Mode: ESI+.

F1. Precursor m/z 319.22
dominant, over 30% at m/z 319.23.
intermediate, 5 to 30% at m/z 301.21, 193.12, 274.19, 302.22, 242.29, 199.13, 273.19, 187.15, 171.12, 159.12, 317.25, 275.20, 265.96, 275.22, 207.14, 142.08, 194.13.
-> Best ion formula, uncertain: C20H31O3+. This scan alone may not settle the call. Observed at 5.8 min.

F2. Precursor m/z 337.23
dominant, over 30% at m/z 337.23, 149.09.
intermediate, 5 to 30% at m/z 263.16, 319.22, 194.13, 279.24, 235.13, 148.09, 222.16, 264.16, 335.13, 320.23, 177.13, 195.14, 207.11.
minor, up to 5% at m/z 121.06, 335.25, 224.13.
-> Best ion formula, uncertain: C20H33O4+. This scan alone may not settle the call. Observed at 6.5 min.

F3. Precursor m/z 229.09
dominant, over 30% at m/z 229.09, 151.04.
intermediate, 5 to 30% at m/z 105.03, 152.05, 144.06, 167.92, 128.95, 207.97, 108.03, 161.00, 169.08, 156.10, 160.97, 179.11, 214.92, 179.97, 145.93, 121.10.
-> Composition C14H13O3+; not identified further. Observed at 4.8 min.

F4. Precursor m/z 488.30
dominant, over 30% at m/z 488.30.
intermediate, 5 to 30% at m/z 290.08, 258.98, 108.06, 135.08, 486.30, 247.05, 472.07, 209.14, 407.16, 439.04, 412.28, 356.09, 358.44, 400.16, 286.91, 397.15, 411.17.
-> Best ion formula, uncertain: C26H43NNaO6+. This scan alone may not settle the call. Observed at 3.0 min.

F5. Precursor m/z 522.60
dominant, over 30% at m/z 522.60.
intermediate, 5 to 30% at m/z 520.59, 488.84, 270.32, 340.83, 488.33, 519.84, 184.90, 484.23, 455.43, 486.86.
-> Best ion formula, uncertain: C36H76N+. This scan alone may not settle the call. Observed at 10.0 min.

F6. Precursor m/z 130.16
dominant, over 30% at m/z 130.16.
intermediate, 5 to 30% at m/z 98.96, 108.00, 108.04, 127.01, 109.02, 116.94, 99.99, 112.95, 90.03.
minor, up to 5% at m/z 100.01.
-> Best ion formula, uncertain: C8H20N+. Observed at 2.8 min.

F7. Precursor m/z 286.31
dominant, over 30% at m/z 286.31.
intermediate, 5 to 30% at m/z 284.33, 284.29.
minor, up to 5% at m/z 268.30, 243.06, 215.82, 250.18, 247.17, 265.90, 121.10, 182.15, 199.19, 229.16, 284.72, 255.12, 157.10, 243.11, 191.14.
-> Best ion formula, uncertain: C18H40NO+. This scan alone may not settle the call. Observed at 7.3 min.

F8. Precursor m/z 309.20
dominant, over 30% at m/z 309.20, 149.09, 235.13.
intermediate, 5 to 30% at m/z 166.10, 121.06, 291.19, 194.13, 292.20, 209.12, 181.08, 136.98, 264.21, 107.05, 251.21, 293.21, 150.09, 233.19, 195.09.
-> Likely formula C16H30O4 ([M+Na]+, ion C16H30NaO4+). This scan alone may not settle the call. Observed at 5.3 min.

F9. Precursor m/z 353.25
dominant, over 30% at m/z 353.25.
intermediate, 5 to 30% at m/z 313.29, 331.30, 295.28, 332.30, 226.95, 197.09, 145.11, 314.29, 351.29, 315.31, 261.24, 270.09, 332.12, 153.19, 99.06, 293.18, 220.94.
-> Composition C22H34NaO2+; not identified further. This ion alone may not settle the call. Observed at 9.5 min.

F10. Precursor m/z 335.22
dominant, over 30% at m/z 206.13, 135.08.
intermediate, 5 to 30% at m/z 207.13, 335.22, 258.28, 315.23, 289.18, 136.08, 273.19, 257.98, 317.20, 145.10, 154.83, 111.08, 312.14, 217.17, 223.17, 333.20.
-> Likely formula C18H32O4 ([M+Na]+, ion C18H32NaO4+). This scan alone may not settle the call. Observed at 6.0 min.

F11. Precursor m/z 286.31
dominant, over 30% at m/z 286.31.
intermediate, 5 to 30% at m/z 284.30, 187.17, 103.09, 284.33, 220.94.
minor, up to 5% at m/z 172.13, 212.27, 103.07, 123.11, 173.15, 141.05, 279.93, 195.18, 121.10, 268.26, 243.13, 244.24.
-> Best ion formula, uncertain: C18H40NO+. This scan alone may not settle the call. Observed at 9.9 min.

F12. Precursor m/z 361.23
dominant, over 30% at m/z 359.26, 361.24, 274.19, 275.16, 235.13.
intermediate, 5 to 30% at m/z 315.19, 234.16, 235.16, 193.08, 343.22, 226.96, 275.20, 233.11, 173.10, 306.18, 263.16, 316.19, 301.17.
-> Best ion formula, uncertain: C20H34NaO4+. This scan alone may not settle the call. Observed at 7.8 min.

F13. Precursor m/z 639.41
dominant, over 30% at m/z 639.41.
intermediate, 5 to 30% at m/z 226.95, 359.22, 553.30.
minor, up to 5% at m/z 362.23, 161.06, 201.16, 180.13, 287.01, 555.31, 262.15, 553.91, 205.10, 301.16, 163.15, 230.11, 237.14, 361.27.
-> Best ion formula, uncertain: C33H60NaO10+. This ion alone may not settle the call. Observed at 6.6 min.

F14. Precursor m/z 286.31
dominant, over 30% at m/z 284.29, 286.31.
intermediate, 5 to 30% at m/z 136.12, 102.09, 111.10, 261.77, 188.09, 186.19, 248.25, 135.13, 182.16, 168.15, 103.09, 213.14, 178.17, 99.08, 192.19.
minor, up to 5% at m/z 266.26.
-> Composition C18H40NO+; not identified further. This scan alone may not settle the call. Observed at 9.1 min.

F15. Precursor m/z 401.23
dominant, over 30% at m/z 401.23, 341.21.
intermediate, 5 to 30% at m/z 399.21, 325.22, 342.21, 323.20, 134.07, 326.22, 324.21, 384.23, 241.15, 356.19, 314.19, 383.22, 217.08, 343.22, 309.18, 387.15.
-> Best ion formula, uncertain: C22H34NaO5+. Observed at 5.7 min.
Structure candidates for C22H34O5 [M+Na]+, most likely first: vitexilactone, CC(=O)OC1CC(C)C(O)(CCC2=CC(=O)OC2)C2(C)CCCC(C)(C)C12, p=20% | C=CC1(C)CCC2C(C)(O1)C(=O)CC1C(C)(C)C(OC(C)=O)CC(O)C21C, p=5% | CC(=O)OC1CC(C)C(O)(CCC2C=COC2=O)C2(C)CCCC(C)(C)C12, p=4% | other, p=71%

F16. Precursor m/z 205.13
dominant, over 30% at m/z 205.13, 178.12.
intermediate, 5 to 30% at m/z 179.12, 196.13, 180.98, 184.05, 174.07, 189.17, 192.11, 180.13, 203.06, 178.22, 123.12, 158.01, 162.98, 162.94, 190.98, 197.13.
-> Best ion formula, uncertain: C10H18N2NaO+. This scan alone may not settle the call. Observed at 3.1 min.

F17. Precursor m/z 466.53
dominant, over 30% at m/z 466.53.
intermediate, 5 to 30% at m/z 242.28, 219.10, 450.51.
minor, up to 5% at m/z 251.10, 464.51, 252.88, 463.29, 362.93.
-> Best ion formula, uncertain: C32H68N+. This scan alone may not settle the call. Observed at 10.3 min.

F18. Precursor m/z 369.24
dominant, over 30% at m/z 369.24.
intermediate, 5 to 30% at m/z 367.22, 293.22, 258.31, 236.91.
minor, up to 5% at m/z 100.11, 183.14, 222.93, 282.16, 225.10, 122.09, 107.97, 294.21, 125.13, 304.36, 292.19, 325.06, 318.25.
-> Best ion formula, uncertain: C22H34NaO3+. This scan alone may not settle the call. Observed at 7.4 min.

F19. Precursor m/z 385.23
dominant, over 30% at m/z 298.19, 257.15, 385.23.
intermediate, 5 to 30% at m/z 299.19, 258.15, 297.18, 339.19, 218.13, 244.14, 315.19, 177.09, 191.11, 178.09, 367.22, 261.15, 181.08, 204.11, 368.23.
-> Best ion formula, uncertain: C22H34NaO4+. This scan alone may not settle the call. Observed at 7.5 min.

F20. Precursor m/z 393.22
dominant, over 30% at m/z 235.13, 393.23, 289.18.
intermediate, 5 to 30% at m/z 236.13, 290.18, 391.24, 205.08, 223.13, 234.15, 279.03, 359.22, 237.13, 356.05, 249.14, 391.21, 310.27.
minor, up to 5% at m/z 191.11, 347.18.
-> Likely formula C20H34O6 ([M+Na]+, ion C20H34NaO6+). This scan alone may not settle the call. Observed at 5.4 min.

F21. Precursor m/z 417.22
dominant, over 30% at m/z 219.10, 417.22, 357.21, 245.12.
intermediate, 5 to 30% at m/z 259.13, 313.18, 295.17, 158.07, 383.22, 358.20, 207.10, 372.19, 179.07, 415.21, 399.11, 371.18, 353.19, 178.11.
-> Best ion formula, uncertain: C22H34NaO6+. This scan alone may not settle the call. Observed at 5.6 min.

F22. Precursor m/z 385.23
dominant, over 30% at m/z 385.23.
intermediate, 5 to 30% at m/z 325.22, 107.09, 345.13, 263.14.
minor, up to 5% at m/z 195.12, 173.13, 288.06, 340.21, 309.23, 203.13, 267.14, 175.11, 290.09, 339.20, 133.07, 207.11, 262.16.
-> Best ion formula, uncertain: C22H34NaO4+. Observed at 6.3 min.

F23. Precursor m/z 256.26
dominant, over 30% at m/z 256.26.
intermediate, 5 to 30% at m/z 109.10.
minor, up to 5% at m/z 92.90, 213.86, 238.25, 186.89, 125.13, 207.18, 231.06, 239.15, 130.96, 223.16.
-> Best ion formula, uncertain: C16H34NO+. Possibly formed in the source. Observed at 9.6 min.

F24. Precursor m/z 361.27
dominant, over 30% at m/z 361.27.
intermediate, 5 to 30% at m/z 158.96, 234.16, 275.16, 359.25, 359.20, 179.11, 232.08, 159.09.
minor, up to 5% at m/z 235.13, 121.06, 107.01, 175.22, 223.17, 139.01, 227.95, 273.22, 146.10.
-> Best ion formula, uncertain: C21H38NaO3+. This ion alone may not settle the call. Observed at 8.3 min.

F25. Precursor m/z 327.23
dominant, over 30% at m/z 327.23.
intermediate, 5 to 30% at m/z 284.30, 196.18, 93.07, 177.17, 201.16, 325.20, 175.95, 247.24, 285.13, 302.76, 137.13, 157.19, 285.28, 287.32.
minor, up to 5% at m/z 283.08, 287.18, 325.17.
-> Best ion formula, uncertain: C20H32NaO2+. This ion alone may not settle the call. Observed at 9.1 min.

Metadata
Species: Cyanobacteria
Instrument: maXis
Preparation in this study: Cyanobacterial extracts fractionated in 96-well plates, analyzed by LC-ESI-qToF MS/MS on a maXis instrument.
Sample: method: LC-ESI-qToF MS/MS, maXis
Title: Cyanobacteria
